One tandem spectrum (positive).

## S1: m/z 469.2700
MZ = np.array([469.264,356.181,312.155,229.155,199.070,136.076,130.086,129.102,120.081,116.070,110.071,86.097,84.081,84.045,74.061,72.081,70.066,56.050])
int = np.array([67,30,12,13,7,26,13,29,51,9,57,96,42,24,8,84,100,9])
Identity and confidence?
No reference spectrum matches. No formula scored well. Fragments with one fitting formula: 120.081 C8H10N+, 116.070 C5H10NO2+, 110.071 C5H8N3+, 86.097 C5H12N+, 84.081 C5H10N+, 84.045 C4H6NO+, 74.061 C3H8NO+, 72.081 C4H10N+, 70.066 C4H8N+, 56.050 C3H6N+. RT = 2.7 min

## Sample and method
Organism or sample type: Mus musculus
Acquired on: Q Exactive
This injection: method: reverse phase C18, positive ESI, Q Exactive; extract: methanol-water (1:1); material: caecum
Data set: ABX 3D Mouse Plates 1-16
